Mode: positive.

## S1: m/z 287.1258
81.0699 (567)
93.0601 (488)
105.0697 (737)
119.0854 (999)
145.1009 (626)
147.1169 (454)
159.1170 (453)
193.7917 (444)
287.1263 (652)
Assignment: Best ion formula, uncertain: C15H20NaO4+.
Peak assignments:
  81.0699 C6H9+
  105.0697 C8H9+ (C7H11NaO4 lost)
  119.0854 C9H11+ (C6H9NaO4 lost)
  145.1009 C11H13+ (C4H7NaO4 lost)
  147.1169 C11H15+ (C4H5NaO4 lost)
  159.1170 C12H15+ (C3H5NaO4 lost)
  287.1263 precursor

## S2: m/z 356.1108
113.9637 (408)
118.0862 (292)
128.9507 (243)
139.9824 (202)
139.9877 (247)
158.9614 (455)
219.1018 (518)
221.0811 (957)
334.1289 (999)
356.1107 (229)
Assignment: Best ion formula, uncertain: C17H19NNaO6+. Some main peaks are unassigned, so the spectrum may be mixed.

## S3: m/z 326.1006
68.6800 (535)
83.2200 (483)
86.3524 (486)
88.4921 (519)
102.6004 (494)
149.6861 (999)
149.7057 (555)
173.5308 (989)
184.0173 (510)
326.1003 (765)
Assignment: Ion formula C16H17NNaO5+; adduct and structure open. Another ion of the same compound would help confirm this. Some main peaks are unassigned, so the spectrum may be mixed.

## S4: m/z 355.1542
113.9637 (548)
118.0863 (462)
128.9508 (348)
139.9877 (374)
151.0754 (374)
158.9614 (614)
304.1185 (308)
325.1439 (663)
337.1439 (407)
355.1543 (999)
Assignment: Best ion formula, uncertain: C21H23O5+. Some main peaks are unassigned, so the spectrum may be mixed.

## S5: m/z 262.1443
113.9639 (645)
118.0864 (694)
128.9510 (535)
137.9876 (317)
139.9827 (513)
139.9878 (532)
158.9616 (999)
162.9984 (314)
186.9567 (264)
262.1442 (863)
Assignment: Ion formula C15H20NO3+; adduct and structure open. This scan alone may not settle the call. Some main peaks are unassigned, so the spectrum may be mixed.

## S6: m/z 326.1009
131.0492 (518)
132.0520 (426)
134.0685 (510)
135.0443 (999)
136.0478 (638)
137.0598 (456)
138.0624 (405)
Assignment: Ion formula C16H17NNaO5+; adduct and structure open. Another ion of the same compound would help confirm this. Some main peaks are unassigned, so the spectrum may be mixed.

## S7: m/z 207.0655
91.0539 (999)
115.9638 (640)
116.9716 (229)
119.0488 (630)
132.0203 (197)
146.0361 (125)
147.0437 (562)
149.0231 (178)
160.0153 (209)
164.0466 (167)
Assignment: Likely Sinapic acid, COc1cc(C=CC(=O)O)cc(OC)c1O (C11H12O5, [M+H-H2O]+). Likely class: Cinnamic acids and derivatives.
Candidates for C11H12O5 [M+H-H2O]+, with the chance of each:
  Sinapic acid, COc1cc(C=CC(=O)O)cc(OC)c1O 80%
  none of these 20%
Peak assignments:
  91.0539 C7H7+ benzyl/tropylium
  119.0488 C8H7O+ (C3H4O3 lost)
  146.0361 C9H6O2+•
  147.0437 C9H7O2+ coumaroyl acylium
  149.0231 C8H5O3+ (C3H6O lost)
  164.0466 C9H8O3+•

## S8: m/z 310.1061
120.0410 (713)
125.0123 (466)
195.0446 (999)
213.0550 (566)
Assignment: Ion C16H17NNaO4+, likely [M+Na]+ of C16H17NO4; structure open. This scan alone may not settle the call.
Candidates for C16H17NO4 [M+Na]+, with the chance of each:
  Noroxymorphone, O=C1CCC2(O)C3Cc4ccc(O)c5c4C2(CCN3)C1O5 13%
  none of these 87%
Peak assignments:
  120.0410 C5H7NNaO+ (C11H10O3 lost)
  195.0446 C13H7O2+ (C3H10NNaO2 lost)
  213.0550 C13H9O3+ (C3H8NNaO lost)

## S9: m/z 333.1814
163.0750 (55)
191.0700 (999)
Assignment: Ion C18H25N2O4+, likely [M+H]+ of C18H24N2O4; structure open.
Peak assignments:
  163.0750 C10H11O2+ (C8H14N2O2 lost)
  191.0700 C11H11O3+ (C7H14N2O lost)

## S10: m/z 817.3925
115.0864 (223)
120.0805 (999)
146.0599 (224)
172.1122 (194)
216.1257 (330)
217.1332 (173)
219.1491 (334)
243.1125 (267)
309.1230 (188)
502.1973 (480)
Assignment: Best ion formula, uncertain: C46H53N6O8+.
Peak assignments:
  115.0864 C5H11N2O+
  120.0805 C8H10N+
  146.0599 C9H8NO+
  172.1122 C12H14N+
  216.1257 C13H16N2O+•
  217.1332 C13H17N2O+
  219.1491 C13H19N2O+
  243.1125 C14H15N2O2+
  309.1230 C18H17N2O3+
  502.1973 C28H28N3O6+

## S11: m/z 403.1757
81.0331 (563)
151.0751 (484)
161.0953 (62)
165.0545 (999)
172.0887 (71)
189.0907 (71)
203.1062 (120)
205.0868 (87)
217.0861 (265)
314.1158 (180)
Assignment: Tentatively Magnone a, COc1ccc(C(=O)C2COC(c3ccc(OC)c(OC)c3)C2CO)cc1OC or a related isomer (C22H26O7, [M+H]+).
Candidates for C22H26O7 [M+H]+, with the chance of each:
  Magnone a, COc1ccc(C(=O)C2COC(c3ccc(OC)c(OC)c3)C2CO)cc1OC 33%
  none of these 67%
Peak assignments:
  81.0331 C5H5O+
  151.0751 C9H11O2+
  161.0953 C11H13O+
  165.0545 C9H9O3+
  189.0907 C12H13O2+
  203.1062 C13H15O2+
  217.0861 C13H13O3+ (C9H14O4 lost)

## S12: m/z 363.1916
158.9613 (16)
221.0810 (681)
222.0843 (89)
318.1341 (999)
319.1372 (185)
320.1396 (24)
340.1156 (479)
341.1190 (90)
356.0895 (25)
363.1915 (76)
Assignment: Ion formula C19H27N2O5+; adduct and structure open. This scan alone may not settle the call.

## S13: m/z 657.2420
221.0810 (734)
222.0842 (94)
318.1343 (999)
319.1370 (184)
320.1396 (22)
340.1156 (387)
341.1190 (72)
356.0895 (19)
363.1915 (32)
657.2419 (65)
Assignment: Likely Piperlongumine, COc1cc(C=CC(=O)N2CCC=CC2=O)cc(OC)c1OC (C17H19NO5, [2M+Na]+). Another ion of the same compound would help confirm this.
Peak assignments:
  221.0810 C12H13O4+ from *C(=O)C=Cc1cc(OC)c(OC)c(OC)c1
  318.1343 C18H19N2NaO2+•
  340.1156 C17H19NNaO5+
  657.2419 precursor

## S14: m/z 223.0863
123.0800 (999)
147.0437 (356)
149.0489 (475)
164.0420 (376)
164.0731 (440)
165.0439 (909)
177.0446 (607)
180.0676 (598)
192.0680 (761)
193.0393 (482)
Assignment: Neutral losses: C2H6O to 177.0446. Fragments with one fitting formula: 123.0800 C8H11O+. Formula candidates: C14H11N2O+ (49% of fragment height). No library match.

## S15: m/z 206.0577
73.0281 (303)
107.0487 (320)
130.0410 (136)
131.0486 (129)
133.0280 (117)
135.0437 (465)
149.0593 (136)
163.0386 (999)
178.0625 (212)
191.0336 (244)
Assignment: Probably not a sample metabolite as such: calcium adduct ion, CaC5H14N2O4+.

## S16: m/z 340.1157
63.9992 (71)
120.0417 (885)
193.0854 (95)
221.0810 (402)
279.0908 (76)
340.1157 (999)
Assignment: Likely Piperlongumine, COc1cc(C=CC(=O)N2CCC=CC2=O)cc(OC)c1OC (C17H19NO5, [M+Na]+).
Candidates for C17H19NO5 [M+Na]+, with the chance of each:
  Piperlongumine, COc1cc(C=CC(=O)N2CCC=CC2=O)cc(OC)c1OC 81%
  COc1cc(C=CC(=O)N2C=CC(=O)CC2)cc(OC)c1OC 3%
  none of these 16%
Peak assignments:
  120.0417 C5H7NNaO+
  193.0854 C11H13O3+ from *C=Cc1cc(OC)c(OC)c(OC)c1
  221.0810 C12H13O4+ from *C(=O)C=Cc1cc(OC)c(OC)c(OC)c1
  340.1157 precursor

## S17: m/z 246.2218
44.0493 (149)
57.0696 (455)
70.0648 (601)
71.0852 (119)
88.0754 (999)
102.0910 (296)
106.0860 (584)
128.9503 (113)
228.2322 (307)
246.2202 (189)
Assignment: Ion formula C17H28N+; adduct and structure open. This scan alone may not settle the call.

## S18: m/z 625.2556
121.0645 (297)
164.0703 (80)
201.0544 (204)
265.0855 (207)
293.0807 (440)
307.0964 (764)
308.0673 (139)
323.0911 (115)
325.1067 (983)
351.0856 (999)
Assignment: Likely Grossamide or its isomer, COc1cc(C2Oc3c(OC)cc(C=CC(=O)NCCc4ccc(O)cc4)cc3C2C(=O)NCCc2ccc(O)cc2)ccc1O or a close isomer (C36H36N2O8, [M+H]+). Likely class: 2-arylbenzofuran flavonoids.
Candidates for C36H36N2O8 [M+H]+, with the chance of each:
  Grossamide or its isomer, COc1cc(C2Oc3c(OC)cc(C=CC(=O)NCCc4ccc(O)cc4)cc3C2C(=O)NCCc2ccc(O)cc2)ccc1O 36%
  COc1cc(C=C(C(=O)NCCc2ccc(O)cc2)C(=Cc2ccc(O)c(OC)c2)C(=O)NCCc2ccc(O)cc2)ccc1O 5%
  COc1cc(O)cc(C2Oc3c(OC)cc(C=CC(=O)NCCc4ccc(O)cc4)cc3C2C(=O)NCCc2ccc(O)cc2)c1 3%
  none of these 56%
Peak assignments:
  121.0645 C8H9O+
  164.0703 C9H10NO2+
  201.0544 C12H9O3+
  265.0855 C17H13O3+
  293.0807 C18H13O4+
  307.0964 C19H15O4+
  308.0673 C18H12O5+•
  323.0911 C19H15O5+
  325.1067 C19H17O5+
  351.0856 C20H15O6+

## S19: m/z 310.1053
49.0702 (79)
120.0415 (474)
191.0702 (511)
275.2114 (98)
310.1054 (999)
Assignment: Ion C16H17NNaO4+, likely [M+Na]+ of C16H17NO4; structure open.
Candidates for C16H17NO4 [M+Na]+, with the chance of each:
  Noroxymorphone, O=C1CCC2(O)C3Cc4ccc(O)c5c4C2(CCN3)C1O5 30%
  none of these 70%
Peak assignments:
  120.0415 C5H7NNaO+ (C11H10O3 lost)
  191.0702 C11H11O3+ (C5H6NNaO lost)
  310.1054 precursor

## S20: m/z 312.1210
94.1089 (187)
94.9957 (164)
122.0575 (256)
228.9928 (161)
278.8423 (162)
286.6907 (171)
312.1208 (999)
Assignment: Ion formula C16H19NNaO4+; adduct and structure open. Another ion of the same compound would help confirm this.

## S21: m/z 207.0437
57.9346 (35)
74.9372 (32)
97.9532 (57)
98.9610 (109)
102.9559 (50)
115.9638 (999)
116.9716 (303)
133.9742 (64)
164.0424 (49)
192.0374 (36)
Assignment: Reads as inorganic or metal-containing ion.

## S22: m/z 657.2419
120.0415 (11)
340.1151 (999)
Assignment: Best ion formula, uncertain: C34H38N2NaO10+.
Peak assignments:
  340.1151 C17H19NNaO5+

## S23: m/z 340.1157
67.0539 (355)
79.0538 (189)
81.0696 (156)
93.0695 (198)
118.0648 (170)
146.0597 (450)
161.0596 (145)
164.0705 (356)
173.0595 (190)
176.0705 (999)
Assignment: Likely Piperlongumine, COc1cc(C=CC(=O)N2CCC=CC2=O)cc(OC)c1OC (C17H19NO5, [M+Na]+). Likely class: Cinnamic acids and derivatives. This scan alone may not settle the call.
Candidates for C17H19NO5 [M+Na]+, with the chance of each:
  Piperlongumine, COc1cc(C=CC(=O)N2CCC=CC2=O)cc(OC)c1OC 77%
  COc1cc(C=CC(=O)N2C=CC(=O)CC2)cc(OC)c1OC 3%
  none of these 20%
Peak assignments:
  67.0539 C5H7+
  79.0538 C6H7+
  81.0696 C6H9+
  93.0695 C7H9+
  118.0648 C8H8N+
  146.0597 C9H8NO+ (C8H11NaO4 lost)
  161.0596 C10H9O2+ (C7H10NNaO3 lost)
  164.0705 C9H10NO2+ (C8H9NaO3 lost)
  173.0595 C11H9O2+ (C6H10NNaO3 lost)
  176.0705 C10H10NO2+ (C7H9NaO3 lost)

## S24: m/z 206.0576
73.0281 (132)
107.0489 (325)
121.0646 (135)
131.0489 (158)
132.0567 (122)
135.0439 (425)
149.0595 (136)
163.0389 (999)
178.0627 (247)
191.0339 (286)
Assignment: Probably not a sample metabolite as such: calcium adduct ion, CaC5H14N2O4+.

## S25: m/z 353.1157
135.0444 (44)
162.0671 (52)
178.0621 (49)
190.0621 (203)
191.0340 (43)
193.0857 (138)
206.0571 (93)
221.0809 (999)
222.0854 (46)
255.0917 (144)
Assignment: Probably not a sample metabolite as such: calcium adduct ion, CaC15H23NO6+.

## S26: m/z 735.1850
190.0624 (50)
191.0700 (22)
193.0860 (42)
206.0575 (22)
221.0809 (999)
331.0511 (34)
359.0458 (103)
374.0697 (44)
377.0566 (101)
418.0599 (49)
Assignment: Formula candidates: C27H35N4O20+ (100% of fragment height). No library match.

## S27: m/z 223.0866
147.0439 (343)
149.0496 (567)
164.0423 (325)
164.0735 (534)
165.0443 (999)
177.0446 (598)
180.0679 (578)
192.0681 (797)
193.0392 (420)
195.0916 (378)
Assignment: Neutral losses: CO to 195.0916, C2H6O to 177.0446. Formula candidates: C14H11N2O+ (51% of fragment height). If right, neutral C14H10N2O, [M+H]+. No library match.

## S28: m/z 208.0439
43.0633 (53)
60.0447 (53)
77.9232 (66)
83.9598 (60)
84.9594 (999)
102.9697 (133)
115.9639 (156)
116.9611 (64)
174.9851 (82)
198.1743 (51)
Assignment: Reads as inorganic or metal-containing ion.

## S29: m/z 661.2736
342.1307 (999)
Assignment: Likely Dihydropiplartine, COc1cc(C=CC(=O)N2CCCCC2=O)cc(OC)c1OC or a close isomer (C17H21NO5, [2M+Na]+). Another ion of the same compound would help confirm this.
Peak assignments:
  342.1307 C17H21NNaO5+

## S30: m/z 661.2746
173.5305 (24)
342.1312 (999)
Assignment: Likely Dihydropiplartine, COc1cc(C=CC(=O)N2CCCCC2=O)cc(OC)c1OC or a close isomer (C17H21NO5, [2M+Na]+). Another ion of the same compound would help confirm this.
Peak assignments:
  342.1312 C17H21NNaO5+

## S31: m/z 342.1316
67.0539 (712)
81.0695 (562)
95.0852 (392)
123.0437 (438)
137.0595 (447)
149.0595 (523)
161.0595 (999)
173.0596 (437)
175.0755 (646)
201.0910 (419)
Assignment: Likely Dihydropiplartine, COc1cc(C=CC(=O)N2CCCCC2=O)cc(OC)c1OC or a close isomer (C17H21NO5, [M+Na]+). This scan alone may not settle the call.
Candidates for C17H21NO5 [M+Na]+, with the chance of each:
  Dihydropiplartine, COc1cc(C=CC(=O)N2CCCCC2=O)cc(OC)c1OC 37%
  C=C(C)C(=O)N(C)C(=O)C=Cc1cc(OC)c(OC)c(OC)c1 3%
  none of these 60%
Peak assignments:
  67.0539 C5H7+
  81.0695 C6H9+
  95.0852 C7H11+
  123.0437 C7H7O2+
  137.0595 C8H9O2+
  149.0595 C9H9O2+ (C8H12NNaO3 lost)
  161.0595 C10H9O2+ (C7H12NNaO3 lost)
  173.0596 C11H9O2+ (C6H12NNaO3 lost)
  175.0755 C11H11O2+ (C6H10NNaO3 lost)
  201.0910 C13H13O2+ (C4H8NNaO3 lost)

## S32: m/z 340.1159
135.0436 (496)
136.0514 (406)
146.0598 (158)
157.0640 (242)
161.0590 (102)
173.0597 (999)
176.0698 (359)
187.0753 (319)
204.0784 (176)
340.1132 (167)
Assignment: Formula candidates: C12H23NO8P+ (100% of fragment height); C17H19NNaO5+ (100% of fragment height). If right, neutral C12H22NO8P, [M+H]+. Under C12H23NO8P+: peaks explained: 204.0784 C8H15NO3P+, 176.0698 C10H10NO2+, 173.0597 C11H9O2+, 161.0590 C10H9O2+, 157.0640 C11H9O+, 146.0598 C9H8NO+, 135.0436 C8H7O2+. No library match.

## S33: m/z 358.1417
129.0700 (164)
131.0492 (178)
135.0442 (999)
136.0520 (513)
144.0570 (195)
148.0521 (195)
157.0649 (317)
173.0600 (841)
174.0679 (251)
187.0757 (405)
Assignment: Formula candidates: C16H25NO6P+ (100% of fragment height). Under C16H25NO6P+: assigned ions: 187.0757 C12H11O2+, 173.0600 C11H9O2+, 157.0649 C11H9O+, 135.0442 C8H7O2+, 131.0492 C9H7O+, 129.0700 C10H9+. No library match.

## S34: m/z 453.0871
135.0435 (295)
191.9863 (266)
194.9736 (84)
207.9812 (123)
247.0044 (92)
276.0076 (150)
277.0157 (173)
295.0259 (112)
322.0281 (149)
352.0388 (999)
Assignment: Probably not a sample metabolite as such: iron adduct ion, FeC16H29O9S+.
